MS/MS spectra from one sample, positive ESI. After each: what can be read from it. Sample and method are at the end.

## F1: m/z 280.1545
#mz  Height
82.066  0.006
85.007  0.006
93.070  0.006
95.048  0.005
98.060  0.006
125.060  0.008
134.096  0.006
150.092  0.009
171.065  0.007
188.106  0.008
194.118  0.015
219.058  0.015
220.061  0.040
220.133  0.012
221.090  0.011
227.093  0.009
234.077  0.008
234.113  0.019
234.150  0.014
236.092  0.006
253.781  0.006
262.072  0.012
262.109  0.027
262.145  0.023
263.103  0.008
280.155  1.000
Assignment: Best ion formula, uncertain: C15H22NO4+. tR 75 s.

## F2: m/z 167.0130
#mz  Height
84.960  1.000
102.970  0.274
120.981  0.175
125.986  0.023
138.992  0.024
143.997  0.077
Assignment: Reads as inorganic or metal-containing ion. Confidence 0.80. tR 61 s.

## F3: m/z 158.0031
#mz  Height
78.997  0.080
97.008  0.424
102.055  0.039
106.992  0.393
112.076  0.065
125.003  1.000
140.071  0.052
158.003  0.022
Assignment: No confident formula. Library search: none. tR 57 s.

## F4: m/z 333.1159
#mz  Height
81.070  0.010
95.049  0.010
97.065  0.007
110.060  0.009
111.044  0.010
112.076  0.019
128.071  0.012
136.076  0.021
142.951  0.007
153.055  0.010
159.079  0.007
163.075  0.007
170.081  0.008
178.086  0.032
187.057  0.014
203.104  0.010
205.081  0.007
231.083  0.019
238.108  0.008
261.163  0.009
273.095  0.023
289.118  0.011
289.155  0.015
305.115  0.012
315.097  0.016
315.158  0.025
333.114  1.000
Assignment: Best ion formula, uncertain: C12H22NaO9+. This scan alone may not settle the call. tR 71 s.

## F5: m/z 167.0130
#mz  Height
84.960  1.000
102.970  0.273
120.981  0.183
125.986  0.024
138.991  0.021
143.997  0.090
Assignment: Reads as inorganic or metal-containing ion. Confidence 0.80. tR 56 s.

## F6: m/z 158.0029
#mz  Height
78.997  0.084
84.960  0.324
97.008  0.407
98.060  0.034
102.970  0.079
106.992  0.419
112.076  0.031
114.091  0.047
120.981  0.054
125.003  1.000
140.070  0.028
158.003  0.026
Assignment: Probably not a sample metabolite as such: calcium adduct ion, CaC6H4N3+. Confidence 0.67. tR 46 s.

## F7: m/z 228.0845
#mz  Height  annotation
82.065  0.014  C5H8N+
84.045  0.010  C4H6NO+
85.028  0.014  C4H5O2+
96.044  0.027  C5H6NO+
97.008  0.019
98.060  0.018  C5H8NO+
110.060  0.016  C6H8NO+
111.044  0.023  C6H7O2+
112.050  0.044
119.977  0.011
124.076  0.011  C7H10NO+
126.055  0.016  C6H8NO2+
130.008  0.080
142.051  0.014  C6H8NO3+
148.019  0.113
163.940  0.021
164.071  0.018
168.065  0.019
172.943  0.023
181.951  0.022
187.058  0.232  C6H12NaO5+
190.953  0.033
196.059  0.017  C7H11NNaO4+
210.074  0.110  C8H13NNaO4+
213.969  0.013
228.085  1.000  precursor
Assignment: Ion C8H15NNaO5+, likely [M+Na]+ of C8H15NO5; structure open. This scan alone may not settle the call. Confidence 0.82. tR 51 s.

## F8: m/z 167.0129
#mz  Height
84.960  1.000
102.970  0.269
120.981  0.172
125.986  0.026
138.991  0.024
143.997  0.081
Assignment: Reads as inorganic or metal-containing ion. Confidence 0.80. tR 67 s.

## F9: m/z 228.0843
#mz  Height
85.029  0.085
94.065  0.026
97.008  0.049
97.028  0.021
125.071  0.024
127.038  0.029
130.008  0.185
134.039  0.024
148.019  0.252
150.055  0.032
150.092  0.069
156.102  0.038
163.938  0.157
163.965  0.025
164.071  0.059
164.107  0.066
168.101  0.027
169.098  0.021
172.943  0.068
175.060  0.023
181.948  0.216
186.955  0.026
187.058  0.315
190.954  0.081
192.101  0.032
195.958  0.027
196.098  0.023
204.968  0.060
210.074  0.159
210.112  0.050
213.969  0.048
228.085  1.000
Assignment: Best ion formula, uncertain: C8H15NNaO5+. This scan alone may not settle the call. tR 46 s.

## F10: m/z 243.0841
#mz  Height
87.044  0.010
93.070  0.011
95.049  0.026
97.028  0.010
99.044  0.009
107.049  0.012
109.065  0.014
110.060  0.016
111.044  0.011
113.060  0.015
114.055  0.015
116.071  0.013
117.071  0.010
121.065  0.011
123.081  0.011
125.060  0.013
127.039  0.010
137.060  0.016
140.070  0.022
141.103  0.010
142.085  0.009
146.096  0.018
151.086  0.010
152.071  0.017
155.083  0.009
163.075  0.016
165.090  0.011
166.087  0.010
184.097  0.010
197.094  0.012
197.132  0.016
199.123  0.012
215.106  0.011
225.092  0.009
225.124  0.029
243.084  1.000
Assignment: Best ion formula, uncertain: C9H16NaO6+. Another ion of the same compound would help confirm this. tR 64 s.

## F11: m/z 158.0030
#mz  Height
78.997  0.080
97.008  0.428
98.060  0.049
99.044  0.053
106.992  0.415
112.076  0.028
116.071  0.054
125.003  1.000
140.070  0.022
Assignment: No confident formula. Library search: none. tR 69 s.

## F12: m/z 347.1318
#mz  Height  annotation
103.914  0.007
125.071  0.012
140.071  0.009
161.061  0.009  C10H9O2+
187.057  0.025  C6H12NaO5+
243.084  0.010  C9H16NaO6+
245.063  0.025  C8H14NaO7+
245.100  0.035  C9H18NaO6+
287.074  0.047  C10H16NaO8+
287.109  0.019
315.106  0.011
329.082  0.024
329.115  0.014
347.131  1.000  precursor
Assignment: Best ion formula, uncertain: C13H24NaO9+. This scan alone may not settle the call. Confidence 0.71. tR 74 s.

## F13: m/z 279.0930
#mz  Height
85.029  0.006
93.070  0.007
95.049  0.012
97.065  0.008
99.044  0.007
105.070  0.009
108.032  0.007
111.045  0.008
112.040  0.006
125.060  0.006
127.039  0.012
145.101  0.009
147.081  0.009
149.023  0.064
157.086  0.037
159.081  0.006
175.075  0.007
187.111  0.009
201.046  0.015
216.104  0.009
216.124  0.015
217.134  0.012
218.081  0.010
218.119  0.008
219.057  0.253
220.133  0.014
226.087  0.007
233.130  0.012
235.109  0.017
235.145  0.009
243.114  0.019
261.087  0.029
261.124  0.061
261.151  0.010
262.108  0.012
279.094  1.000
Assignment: Composition C18H16OP+; not identified further. tR 73 s.

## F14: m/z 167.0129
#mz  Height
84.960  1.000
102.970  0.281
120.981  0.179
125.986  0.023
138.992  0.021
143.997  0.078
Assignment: Reads as inorganic or metal-containing ion. Confidence 0.80. tR 50 s.

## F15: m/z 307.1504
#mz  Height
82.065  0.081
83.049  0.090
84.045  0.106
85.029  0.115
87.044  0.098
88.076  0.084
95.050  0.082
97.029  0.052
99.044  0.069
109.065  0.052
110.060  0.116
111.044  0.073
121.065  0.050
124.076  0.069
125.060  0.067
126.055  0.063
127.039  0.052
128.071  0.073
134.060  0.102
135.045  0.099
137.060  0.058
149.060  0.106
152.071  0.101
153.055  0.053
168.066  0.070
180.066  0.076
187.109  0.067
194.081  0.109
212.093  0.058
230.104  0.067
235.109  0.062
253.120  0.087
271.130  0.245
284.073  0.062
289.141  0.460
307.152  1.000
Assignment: Mass differences fit H2O to 289.141, 2 H2O to 271.130. Ranked ion formulas (unconfirmed): C12H23N2O7+ (score 0.87, explains 73%). If right, neutral C12H22N2O7, [M+H]+. Assuming C12H23N2O7+: fragments: 289.141 C12H21N2O6+, 271.130 C12H19N2O5+, 194.081 C10H12NO3+, 180.066 C9H10NO3+, 168.066 C8H10NO3+, 153.055 C8H9O3+, 152.071 C8H10NO2+, 149.060 C9H9O2+, 137.060 C8H9O2+, 135.045 C8H7O2+, 134.060 C8H8NO+, 128.071 C6H10NO2+, 127.039 C6H7O3+, 126.055 C6H8NO2+, 125.060 C7H9O2+, 124.076 C7H10NO+, 121.065 C8H9O+, 111.044 C6H7O2+, 110.060 C6H8NO+, 109.065 C7H9O+, 99.044 C5H7O2+, 97.029 C5H5O2+, 95.050 C6H7O+, 88.076 C4H10NO+, 87.044 C4H7O2+, 85.029 C4H5O2+, 84.045 C4H6NO+, 83.049 C5H7O+, 82.065 C5H8N+. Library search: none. tR 52 s.

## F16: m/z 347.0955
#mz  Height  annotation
83.049  0.008  C5H7O+
97.065  0.011  C6H9O+
119.012  0.010
124.075  0.012
125.071  0.012
142.086  0.010
145.101  0.012
187.058  0.013  C6H12NaO5+
201.073  0.015  C7H14NaO5+
202.085  0.012
243.083  0.015
245.063  0.041  C8H14NaO7+
245.100  0.022  C9H18NaO6+
287.074  0.087  C10H16NaO8+
287.104  0.013
301.145  0.015
303.101  0.012
329.082  0.035
329.118  0.031
329.177  0.013
347.094  1.000  precursor
Assignment: Best ion formula, uncertain: C12H20NaO10+. This scan alone may not settle the call. Confidence 0.85. tR 70 s.

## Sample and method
Source given for the study: environmental samples
Mass spectrometer: Q Exactive
Preparation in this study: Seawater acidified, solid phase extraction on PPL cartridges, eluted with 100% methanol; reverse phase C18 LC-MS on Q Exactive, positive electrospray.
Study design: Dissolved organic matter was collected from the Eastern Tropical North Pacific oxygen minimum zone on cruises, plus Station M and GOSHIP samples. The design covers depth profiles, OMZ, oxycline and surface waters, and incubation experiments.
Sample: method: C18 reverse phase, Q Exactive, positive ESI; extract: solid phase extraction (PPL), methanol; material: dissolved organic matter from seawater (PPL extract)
Study: Lab ETNP 2017 and 2018
